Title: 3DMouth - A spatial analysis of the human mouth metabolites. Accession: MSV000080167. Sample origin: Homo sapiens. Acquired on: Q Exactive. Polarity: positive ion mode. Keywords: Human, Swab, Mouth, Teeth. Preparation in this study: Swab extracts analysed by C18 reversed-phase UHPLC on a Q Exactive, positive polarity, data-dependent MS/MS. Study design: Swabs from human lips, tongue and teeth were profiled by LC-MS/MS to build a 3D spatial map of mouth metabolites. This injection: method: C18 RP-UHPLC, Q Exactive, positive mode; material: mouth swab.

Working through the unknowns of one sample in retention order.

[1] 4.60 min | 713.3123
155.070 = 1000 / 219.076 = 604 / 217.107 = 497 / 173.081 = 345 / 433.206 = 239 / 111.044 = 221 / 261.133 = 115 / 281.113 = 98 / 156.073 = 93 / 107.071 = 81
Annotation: Fragments with one fitting formula: 107.071 C4H11O3+. Formula: undetermined. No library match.

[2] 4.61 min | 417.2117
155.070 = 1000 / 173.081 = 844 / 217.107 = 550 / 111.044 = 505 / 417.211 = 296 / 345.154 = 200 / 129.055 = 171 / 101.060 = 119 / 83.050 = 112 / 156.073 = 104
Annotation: C20H33O9+; most likely C20H32O9 as [M+H]+. No structure assigned. Confidence 0.73.
Fragment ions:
83.050: C5H7O+
101.060: C5H9O2+
111.044: C6H7O2+
129.055: C6H9O3+
217.107: C10H17O5+
345.154: C16H25O8+ loss of C4H8O
417.211: C20H33O9+ (precursor)
Possible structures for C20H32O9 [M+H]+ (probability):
O=C1CCCCC(=O)OCCOCCOC(=O)CCCCC(=O)OCCCCO1 (in silico) 12%
CC1CCOC(=O)CCCCC(=O)OCCOCCOC(=O)CCCCC(=O)O1 (in silico) 3%
not listed 85%

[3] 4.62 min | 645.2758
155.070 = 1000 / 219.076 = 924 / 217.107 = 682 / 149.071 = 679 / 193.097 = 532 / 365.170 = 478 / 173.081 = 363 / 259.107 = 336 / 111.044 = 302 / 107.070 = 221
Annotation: Fragments with one fitting formula: 107.070 C4H11O3+. Formula: undetermined. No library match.

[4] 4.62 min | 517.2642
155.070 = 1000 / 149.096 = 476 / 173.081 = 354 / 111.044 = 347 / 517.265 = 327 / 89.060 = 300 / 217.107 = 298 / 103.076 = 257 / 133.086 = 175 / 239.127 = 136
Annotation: Formula candidates: C25H41O11+ (score 0.89, explains 86%). If right, neutral C25H40O11, [M+H]+. Assuming C25H41O11+: assigned ions: 239.127 C13H19O4+, 217.107 C10H17O5+, 149.096 C10H13O+, 111.044 C6H7O2+, 103.076 C5H11O2+, 89.060 C4H9O2+. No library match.

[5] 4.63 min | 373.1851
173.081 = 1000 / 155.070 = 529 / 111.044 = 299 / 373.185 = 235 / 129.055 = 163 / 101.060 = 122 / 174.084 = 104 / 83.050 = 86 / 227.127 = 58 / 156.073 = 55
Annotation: C18H29O8+; most likely C18H28O8 as [M+H]+. No structure assigned. Confidence 0.87.
Fragment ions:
83.050: C5H7O+
101.060: C5H9O2+
111.044: C6H7O2+
129.055: C6H9O3+
227.127: C12H19O4+
373.185: C18H29O8+ (precursor)
Possible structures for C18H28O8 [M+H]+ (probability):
O=C1CCCCC(=O)OCCOC(=O)CCCCC(=O)OCCCCO1 (in silico) 12%
O=C1CCCCC(=O)OCCCCOC(=O)CCC(=O)OCCCCO1 (in silico) 3%
not listed 85%

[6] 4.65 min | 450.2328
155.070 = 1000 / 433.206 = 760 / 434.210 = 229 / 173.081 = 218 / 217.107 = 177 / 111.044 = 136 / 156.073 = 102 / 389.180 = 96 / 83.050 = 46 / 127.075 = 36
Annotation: Likely 1,4,7,14,17,20-hexaoxacyclohexacosane-8,13,21,26-tetrone, O=C1CCCCC(=O)OCCOCCOC(=O)CCCCC(=O)OCCOCCO1 (C20H32O10, [M+NH4]+). Class: Carboxylic acids and derivatives. Confidence 0.74.
Fragment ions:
83.050: C5H7O+
111.044: C6H7O2+
217.107: C10H17O5+
389.180: C18H29O9+ loss of C2H7NO
433.206: C20H33O10+ loss of NH3
Possible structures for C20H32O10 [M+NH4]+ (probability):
1,4,7,14,17,20-hexaoxacyclohexacosane-8,13,21,26-tetrone, O=C1CCCCC(=O)OCCOCCOC(=O)CCCCC(=O)OCCOCCO1 74%
not listed 26%

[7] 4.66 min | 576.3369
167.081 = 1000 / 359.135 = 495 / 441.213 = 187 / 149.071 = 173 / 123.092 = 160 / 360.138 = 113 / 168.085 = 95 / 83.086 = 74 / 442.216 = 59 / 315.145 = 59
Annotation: Fragments with one fitting formula: 123.092 C7H11N2+, 83.086 C6H11+. Formula: undetermined. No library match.

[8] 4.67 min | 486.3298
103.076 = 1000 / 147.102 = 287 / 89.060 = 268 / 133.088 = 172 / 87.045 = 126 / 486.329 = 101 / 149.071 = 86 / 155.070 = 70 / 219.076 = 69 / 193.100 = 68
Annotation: [M+NH4]+ of C22H44O10; best candidate, uncertain: C=CCOCCOCCOCCOCCOCCOCCOCCOCCOCCOC. Class: Organooxygen compounds. This scan alone may not settle the call. Confidence 0.53.
Fragment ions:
87.045: C4H7O2+
89.060: C4H9O2+
103.076: C5H11O2+
147.102: C7H15O3+
486.329: C22H48NO10+ (precursor)
Possible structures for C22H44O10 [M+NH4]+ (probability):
C=CCOCCOCCOCCOCCOCCOCCOCCOCCOCCOC 53%
not listed 47%

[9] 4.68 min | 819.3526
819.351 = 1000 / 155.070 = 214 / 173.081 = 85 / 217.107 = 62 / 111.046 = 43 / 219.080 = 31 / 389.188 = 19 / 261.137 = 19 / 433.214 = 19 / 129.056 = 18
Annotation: Fragments with one fitting formula: 111.046 C6H7O2+. Formula: undetermined. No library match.

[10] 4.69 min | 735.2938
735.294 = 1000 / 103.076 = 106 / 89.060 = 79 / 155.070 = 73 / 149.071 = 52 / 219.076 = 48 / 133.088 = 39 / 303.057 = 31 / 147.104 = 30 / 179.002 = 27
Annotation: Fragments with one fitting formula: 89.060 C4H9O2+. Often a marker: 89.060 (polyethylene glycol unit); isomers are possible. Formula: undetermined. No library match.

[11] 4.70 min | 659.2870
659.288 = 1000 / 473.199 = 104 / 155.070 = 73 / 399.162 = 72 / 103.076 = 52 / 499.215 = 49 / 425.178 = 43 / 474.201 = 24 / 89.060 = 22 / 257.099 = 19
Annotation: Ion formula probably C29H48NaO15+. Confidence 0.51.
Fragment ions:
89.060: C4H9O2+
103.076: C5H11O2+
257.099: C10H18NaO6+
399.162: C17H28NaO9+
425.178: C19H30NaO9+
473.199: C20H34NaO11+
499.215: C22H36NaO11+
659.288: C29H48NaO15+ (precursor)

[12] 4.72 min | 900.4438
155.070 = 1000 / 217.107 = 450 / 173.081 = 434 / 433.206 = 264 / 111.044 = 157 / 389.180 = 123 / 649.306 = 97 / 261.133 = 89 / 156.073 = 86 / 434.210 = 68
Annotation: C40H70NO21+; most likely C40H66O21 as [M+NH4]+. No structure assigned. Confidence 0.85.
Fragment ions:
111.044: C6H7O2+
217.107: C10H17O5+
261.133: C12H21O6+
389.180: C18H29O9+
433.206: C20H33O10+
649.306: C30H49O15+

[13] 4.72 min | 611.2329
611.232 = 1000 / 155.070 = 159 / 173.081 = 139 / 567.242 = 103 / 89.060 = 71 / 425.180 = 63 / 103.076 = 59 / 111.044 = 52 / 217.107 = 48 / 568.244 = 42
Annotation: Fragments with one fitting formula: 89.060 C4H9O2+. Often a marker: 89.060 (polyethylene glycol unit); isomers are possible. Formula: undetermined. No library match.

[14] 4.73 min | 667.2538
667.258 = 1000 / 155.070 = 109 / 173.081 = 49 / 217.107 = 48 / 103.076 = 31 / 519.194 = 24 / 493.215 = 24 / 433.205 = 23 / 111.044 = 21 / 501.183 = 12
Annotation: Formula: undetermined. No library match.

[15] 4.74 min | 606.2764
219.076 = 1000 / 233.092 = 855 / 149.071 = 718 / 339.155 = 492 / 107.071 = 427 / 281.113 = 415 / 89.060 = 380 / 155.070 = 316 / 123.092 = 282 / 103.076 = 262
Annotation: Ion formula probably C28H40N5O10+. Confidence 0.65.
Fragment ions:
89.060: C4H9O2+
103.076: C5H11O2+
107.071: C4H11O3+
123.092: C7H11N2+
149.071: C8H9N2O+
